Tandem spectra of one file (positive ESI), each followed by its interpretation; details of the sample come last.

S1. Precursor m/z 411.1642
Large, above 25% of base peak	393.1588,393.1197,375.1461,375.1068,365.1193,357.1341 [C20H21O6+ (loss of 3 H2O)],347.1502 [C19H23O6+ (loss of CH2O2 + H2O)],347.1131 [C18H19O7+ (loss of C2H8O2)],329.1389 [C19H21O5+ (loss of CH6O4)],329.1020 [C18H17O6+ (loss of C2H10O3)],319.1181 [C17H19O6+ (loss of C3H8O3)],311.1282 [C19H19O4+ (loss of CH8O5)],301.1439 [C18H21O4+ (loss of C2H6O5)],301.1072 [C17H17O5+ (loss of C3H10O4)],287.1283 [C17H19O4+ (loss of C3H8O5)],283.1331 [C18H19O3+ (loss of C2H8O6)],269.1172 [C17H17O3+ (loss of C3H10O6)],241.1228 [C16H17O2+ (loss of C4H10O7)],227.1066 [C15H15O2+ (loss of C5H12O7)],133.0861,125.0000,89.0598 [C4H9O2+]
Which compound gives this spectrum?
[M+H]+ of C20H26O9; a weak lead is Bruceine D, CC1=CC(=O)C(O)C2(C)C1CC1OC(=O)C(O)C3(O)C4(C)OCC13C2C(O)C4O or something close to it. RT = 246 s

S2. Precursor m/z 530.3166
Large, above 25% of base peak	380.2281 [C17H34NO8+ (loss of C6H14O4)],336.2019 [C15H30NO7+ (loss of C8H18O5)],292.1756 [C13H26NO6+],248.1494 [C11H22NO5+],204.1232 [C9H18NO4+],160.0969 [C7H14NO3+],116.0707 [C5H10NO2+],114.0914 [C6H12NO+],89.0598 [C4H9O2+]
Small, below 25%	530.3164 [C23H48NO12+ precursor],512.3068 [C23H46NO11+ (loss of H2O)],502.3226 [C22H48NO11+ (loss of CO)],424.2539 [C19H38NO9+ (loss of C4H10O3)],308.2070 [C14H30NO6+],264.1808 [C12H26NO5+],220.1546 [C10H22NO4+],176.1281 [C8H18NO3+],133.0859,111.0442 [C6H7O2+],103.0390 [C4H7O3+],99.0441 [C5H7O2+],87.0442 [C4H7O2+]
Identity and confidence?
Ion formula probably C23H48NO12+. RT = 247 s

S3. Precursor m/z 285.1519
Large, above 25% of base peak	285.1520 [C15H25O3S+ precursor]
Small, below 25%	249.1120,239.9841,225.1309 [C13H21OS+ (loss of C2H4O2)],221.1168 [C13H17O3+ (loss of C2H8S)],195.1379 [C12H19O2+ (loss of C3H6OS)],177.1274 [C12H17O+ (loss of C3H8O2S)],159.1169 [C12H15+ (loss of C3H10O3S)],152.0654 [C9H12S+•],149.0962 [C10H13O+ (loss of C5H12O2S)],133.1012,131.0856 [C10H11+ (loss of C5H14O3S)],119.0856 [C9H11+ (loss of C6H14O3S)],117.0699 [C9H9+ (loss of C6H16O3S)],113.0596 [C6H9O2+ (loss of C9H16OS)],111.0804 [C7H11O+ (loss of C8H14O2S)],107.0856 [C8H11+ (loss of C7H14O3S)],105.0700 [C8H9+ (loss of C7H16O3S)],97.0648 [C6H9O+ (loss of C9H16O2S)],93.0699 [C7H9+ (loss of C8H16O3S)],91.0543 [C7H7+ (loss of C8H18O3S)],85.0649 [C5H9O+]
Annotation?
Ion formula probably C15H25O3S+. RT = 247 s

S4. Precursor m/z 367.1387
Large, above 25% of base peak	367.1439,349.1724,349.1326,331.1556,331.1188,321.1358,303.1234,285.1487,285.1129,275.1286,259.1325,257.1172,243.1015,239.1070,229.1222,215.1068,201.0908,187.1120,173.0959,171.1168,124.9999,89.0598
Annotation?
Neutral losses: 2 H2O to 331.1188, CH2O2 + H2O to 303.1234. Fragments with one fitting formula: 171.1168 C13H15+, 89.0598 C4H9O2+. No confident formula. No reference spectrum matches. RT = 248 s

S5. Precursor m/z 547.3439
Large, above 25% of base peak	530.3176 [C23H48NO12+ (loss of NH3)],512.3071 [C23H46NO11+ (loss of H2O + NH3)],424.2551,380.2283,336.2020,292.1758 [C13H26NO6+],248.1495 [C11H22NO5+],204.1232 [C9H18NO4+],160.0970 [C7H14NO3+],133.0860,116.0707 [C5H10NO2+],114.0914 [C6H12NO+],89.0598 [C4H9O2+],87.0442 [C4H7O2+]
Small, below 25%	502.3217 [C22H48NO11+ (loss of CH3NO)],468.2833,308.2069 [C14H30NO6+],264.1808 [C12H26NO5+],220.1548 [C10H22NO4+],177.1127 [C8H17O4+],176.1283 [C8H18NO3+],103.0390 [C4H7O3+]
What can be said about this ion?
C23H51N2O12+; most likely C23H47NO12 as [M+NH4]+. No structure assigned. RT = 248 s

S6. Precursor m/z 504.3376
Large, above 25% of base peak	177.1123 [C8H17O4+],133.0860,103.0390 [C4H7O3+],89.0598 [C4H9O2+]
Small, below 25%	459.2803 [C20H43O11+ (loss of C2H7N)],235.1176 [C10H19O6+],221.1386 [C10H21O5+],191.0915 [C8H15O5+],178.0864 [C10H12NO2+],175.0967 [C8H15O4+],147.0653 [C6H11O4+],131.0704 [C6H11O3+],87.0442 [C4H7O2+]
Annotation?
C22H50NO11+; most likely C22H46O11 as [M+NH4]+. No structure assigned. Likely class: Organooxygen compounds. RT = 249 s.
Possible structures for C22H46O11 [M+NH4]+ (probability): 30% CCOCCOCCOCCOCCOCCOCCOCCOCCOCCOCCO; 70% other

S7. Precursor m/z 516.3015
Large, above 25% of base peak	499.2751 [C22H43O12+ (loss of NH3)],133.0860,111.0441 [C6H7O2+],89.0598 [C4H9O2+],87.0442 [C4H7O2+]
Small, below 25%	411.2233 [C18H35O10+ (loss of C4H11NO2)],349.1866,305.1600,243.1223 [C12H19O5+],239.1493 [C10H23O6+],199.0960 [C10H15O4+],195.1230 [C8H19O5+],177.1123 [C8H17O4+],175.0969 [C8H15O4+],155.0704 [C8H11O3+],151.0966 [C6H15O4+],131.0704 [C6H11O3+],113.0598 [C6H9O2+],107.0704 [C4H11O3+],102.0550,99.0441 [C5H7O2+],83.0493 [C5H7O+]
What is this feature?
Ion formula probably C22H46NO12+. RT = 251 s

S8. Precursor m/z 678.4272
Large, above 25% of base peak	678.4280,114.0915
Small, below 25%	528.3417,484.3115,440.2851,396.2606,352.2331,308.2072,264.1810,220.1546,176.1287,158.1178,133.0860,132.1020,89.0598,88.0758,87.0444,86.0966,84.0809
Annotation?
Fragments with one fitting formula: 158.1178 C8H16NO2+, 132.1020 C6H14NO2+, 114.0915 C6H12NO+, 89.0598 C4H9O2+, 88.0758 C4H10NO+, 84.0809 C5H10N+. Candidate ion formulas, none certain: C30H64NO15+ (96% of fragment height). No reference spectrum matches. RT = 251 s

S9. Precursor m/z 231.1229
Large, above 25% of base peak	231.1229 [C11H19O5+ precursor],213.1122 [C11H17O4+ (loss of H2O)],175.0965 [C8H15O4+ (loss of C3H4O)],157.0860 [C8H13O3+ (loss of C3H6O2)],111.0805 [C7H11O+ (loss of C4H8O4)],83.0856 [C6H11+ (loss of C5H8O5)]
Small, below 25%	187.0965 [C9H15O4+ (loss of C2H4O)],169.0860 [C9H13O3+ (loss of C2H6O2)],143.0704 [C7H11O3+ (loss of C4H8O2)],139.0753 [C8H11O2+ (loss of C3H8O3)],129.0910 [C7H13O2+ (loss of C4H6O3)],125.0597 [C7H9O2+ (loss of C4H10O3)],121.0648 [C8H9O+ (loss of C3H10O4)],97.0648 [C6H9O+ (loss of C5H10O4)],95.0855 [C7H11+ (loss of C4H8O5)],93.0699 [C7H9+ (loss of C4H10O5)],79.0544 [C6H7+ (loss of C5H12O5)]
Best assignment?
A weak lead: MG 8:1;O2, C11H20O6, [M+H-H2O]+. RT = 252 s

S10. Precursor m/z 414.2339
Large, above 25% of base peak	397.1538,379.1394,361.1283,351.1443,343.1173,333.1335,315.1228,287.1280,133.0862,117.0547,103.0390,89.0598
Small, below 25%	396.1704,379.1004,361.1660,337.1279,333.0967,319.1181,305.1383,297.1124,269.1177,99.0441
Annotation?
Composition C17H36NO10+; not identified further. A better scan would help confirm this. Some main peaks are unassigned, so the spectrum may be mixed. RT = 253 s

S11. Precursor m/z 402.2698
Large, above 25% of base peak	147.1016 [C7H15O3+ (piece *CCOCCOCCOC)],133.0860,103.0754 [C5H11O2+ (piece *CCOCCOC)],89.0598 [C4H9O2+]
Small, below 25%	385.2436 [C17H37O9+ (loss of NH3)],177.1123 [C8H17O4+],87.0442 [C4H7O2+]
What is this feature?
[M+NH4]+ of C17H36O9, probably COCCOCCOCCOCCOCCOCCOCCOCCO. Likely class: Organooxygen compounds. RT = 253 s.
Possible structures for C17H36O9 [M+NH4]+ (probability): 77% COCCOCCOCCOCCOCCOCCOCCOCCO; 23% other

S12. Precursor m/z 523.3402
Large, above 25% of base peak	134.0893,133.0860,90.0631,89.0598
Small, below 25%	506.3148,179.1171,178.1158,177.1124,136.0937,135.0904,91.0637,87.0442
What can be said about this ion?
Neutral losses: NH3 to 506.3148. Fragments with one fitting formula: 89.0598 C4H9O2+, 87.0442 C4H7O2+. No confident formula. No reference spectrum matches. RT = 255 s

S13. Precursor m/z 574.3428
Large, above 25% of base peak	424.2544 [C19H38NO9+ (loss of C6H14O4)],380.2281 [C17H34NO8+ (loss of C8H18O5)],336.2019 [C15H30NO7+],292.1757 [C13H26NO6+],248.1494 [C11H22NO5+],204.1232 [C9H18NO4+],160.0969 [C7H14NO3+],116.0707 [C5H10NO2+],114.0914 [C6H12NO+],89.0598 [C4H9O2+]
Small, below 25%	574.3461 [C25H52NO13+ precursor],556.3328 [C25H50NO12+ (loss of H2O)],546.3491 [C24H52NO12+ (loss of CO)],468.2809 [C21H42NO10+ (loss of C4H10O3)],352.2332 [C16H34NO7+],308.2070 [C14H30NO6+],264.1808 [C12H26NO5+],220.1546 [C10H22NO4+],133.0860,111.0440 [C6H7O2+],103.0390 [C4H7O3+],87.0442 [C4H7O2+]
What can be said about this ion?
Ion formula probably C25H52NO13+. RT = 257 s

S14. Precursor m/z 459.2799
Large, above 25% of base peak	133.0860,89.0598 [C4H9O2+ (piece *CCOCCO)]
Small, below 25%	382.2443,177.1123 [C8H17O4+ (piece *CCOCCOCCOCCO)],87.0442 [C4H7O2+]
Which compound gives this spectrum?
[M+H]+ of C20H42O11, probably decaethylene glycol, OCCOCCOCCOCCOCCOCCOCCOCCOCCOCCO. Likely class: Organooxygen compounds. RT = 257 s.
Possible structures for C20H42O11 [M+H]+ (probability): 77% decaethylene glycol, OCCOCCOCCOCCOCCOCCOCCOCCOCCOCCO; 23% other

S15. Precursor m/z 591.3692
Large, above 25% of base peak	574.3438 [C25H52NO13+ (loss of NH3)],556.3335 [C25H50NO12+ (loss of H2O + NH3)],424.2545,380.2283,336.2021,292.1757 [C13H26NO6+],248.1495 [C11H22NO5+],204.1232 [C9H18NO4+],160.0970 [C7H14NO3+],133.0860,116.0707 [C5H10NO2+],114.0915 [C6H12NO+],89.0598 [C4H9O2+]
Small, below 25%	546.3488 [C24H52NO12+ (loss of CH3NO)],468.2809,352.2326 [C16H34NO7+],308.2073 [C14H30NO6+],264.1809 [C12H26NO5+],220.1547 [C10H22NO4+],176.1284 [C8H18NO3+],103.0391 [C4H7O3+],87.0442 [C4H7O2+]
Identity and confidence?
Ion formula probably C25H55N2O13+. This ion alone may not settle the call. RT = 258 s

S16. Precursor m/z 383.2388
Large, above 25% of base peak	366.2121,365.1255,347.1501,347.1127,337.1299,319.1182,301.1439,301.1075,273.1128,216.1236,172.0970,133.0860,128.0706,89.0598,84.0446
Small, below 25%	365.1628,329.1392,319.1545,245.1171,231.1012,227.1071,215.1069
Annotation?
Neutral losses: NH3 to 366.2121. Fragments with one fitting formula: 172.0970 C8H14NO3+, 128.0706 C6H10NO2+, 89.0598 C4H9O2+, 84.0446 C4H6NO+. Candidate ion formulas, none certain: C16H35N2O8+ (40% of fragment height). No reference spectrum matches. RT = 258 s

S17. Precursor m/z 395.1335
Large, above 25% of base peak	395.1343 [C19H23O9+ precursor],377.1641,377.1251,359.1506,359.1127 [C19H19O7+ (loss of 2 H2O)],349.1296 [C18H21O7+ (loss of CH2O2)],331.1558,331.1186 [C18H19O6+ (loss of CH2O2 + H2O)],313.1438,313.1075 [C18H17O5+ (loss of CH6O4)],303.1235 [C17H19O5+ (loss of C2H4O4)],285.1487,285.1127 [C17H17O4+ (loss of C2H6O5)],271.1330 [C17H19O3+ (loss of C2H4O6)],267.1383,257.1171 [C16H17O3+ (loss of C3H6O6)],243.1014 [C15H15O3+ (loss of C4H8O6)],241.1227 [C16H17O2+ (loss of C3H6O7)],229.1223 [C15H17O2+ (loss of C4H6O7)],227.1076 [C15H15O2+ (loss of C4H8O7)],215.1067 [C14H15O2+ (loss of C5H8O7)],199.1118 [C14H15O+ (loss of C5H8O8)]
Annotation?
C19H23O9+; most likely C19H22O9 as [M+H]+. No structure assigned. RT = 258 s

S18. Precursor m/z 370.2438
Large, above 25% of base peak	370.2447 [C16H36NO8+ precursor],133.0860,89.0598 [C4H9O2+],87.0442 [C4H7O2+]
Small, below 25%	353.2172 [C16H33O8+ (loss of NH3)],353.1229,352.1411,335.1497,335.1126,334.1314,317.1388,307.1176,289.1071,177.1122 [C8H17O4+ (loss of C8H19NO4)],176.1283 [C8H18NO3+ (loss of C8H18O5)],132.1019,131.0703 [C6H11O3+],115.0753 [C6H11O2+],114.0914,103.0390 [C4H7O3+],88.0475
Best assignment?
C16H36NO8+; most likely C16H32O8 as [M+NH4]+. No structure assigned. RT = 258 s.
Possible structures (probability): 31% 1,4,7,10,13,16,19,22-octaoxacyclotetracosane, C1COCCOCCOCCOCCOCCOCCOCCO1 as [M+NH4]+; 4% NCCOCCOCCOCCOCCOCCOCCOCCO as [M+H]+; 65% other

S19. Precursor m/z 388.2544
Large, above 25% of base peak	131.0703 [C6H11O3+],87.0442 [C4H7O2+]
Small, below 25%	307.1762 [C14H27O7+ (loss of C2H11NO2)],219.1227,175.0967 [C8H15O4+],133.0859,113.0598 [C6H9O2+],89.0598 [C4H9O2+]
What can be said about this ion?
[M+NH4]+ of C16H34O9; best candidate, uncertain: Octaethylene glycol, OCCOCCOCCOCCOCCOCCOCCOCCO. Likely class: Organooxygen compounds. RT = 259 s.
Possible structures for C16H34O9 [M+NH4]+ (probability): 66% Octaethylene glycol, OCCOCCOCCOCCOCCOCCOCCOCCO; 34% other

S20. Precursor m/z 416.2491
Large, above 25% of base peak	117.0547 [C5H9O3+],89.0598 [C4H9O2+]
Small, below 25%	399.2227 [C17H35O10+ (loss of NH3)],177.1122 [C8H17O4+],161.0809 [C7H13O4+],133.0860
What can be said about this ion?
[M+NH4]+ of C17H34O10; a weak lead is COC(=O)COCCOCCOCCOCCOCCOCCOCCO or something close to it. Likely class: Carboxylic acids and derivatives. RT = 261 s.
Possible structures for C17H34O10 [M+NH4]+ (probability): 38% COC(=O)COCCOCCOCCOCCOCCOCCOCCO; 62% other

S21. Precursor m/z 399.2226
Large, above 25% of base peak	117.0547 [C5H9O3+],89.0598 [C4H9O2+]
Small, below 25%	161.0809 [C7H13O4+],133.0860
What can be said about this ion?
[M+H]+ of C17H34O10; best candidate, uncertain: COC(=O)COCCOCCOCCOCCOCCOCCOCCO. Likely class: Carboxylic acids and derivatives. RT = 261 s.
Possible structures for C17H34O10 [M+H]+ (probability): 60% COC(=O)COCCOCCOCCOCCOCCOCCOCCO; 5% O=C(O)CCOCCOCCOCCOCCOCCOCCOCCO; 35% other

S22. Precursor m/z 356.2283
Large, above 25% of base peak	356.2268 [C15H34NO8+ precursor],87.0442 [C4H7O2+]
Small, below 25%	339.1450,324.2020 [C14H30NO7+ (loss of CH4O)],321.1341,219.1226,175.0968 [C8H15O4+ (loss of C7H19NO4)],133.0860,131.0704 [C6H11O3+],117.0547 [C5H9O3+],113.0598 [C6H9O2+],89.0598 [C4H9O2+]
Identity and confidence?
C15H34NO8+; most likely C15H30O8 as [M+NH4]+. No structure assigned. RT = 262 s

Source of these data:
Source given for the study: environmental samples
MS platform: Q Exactive
Preparation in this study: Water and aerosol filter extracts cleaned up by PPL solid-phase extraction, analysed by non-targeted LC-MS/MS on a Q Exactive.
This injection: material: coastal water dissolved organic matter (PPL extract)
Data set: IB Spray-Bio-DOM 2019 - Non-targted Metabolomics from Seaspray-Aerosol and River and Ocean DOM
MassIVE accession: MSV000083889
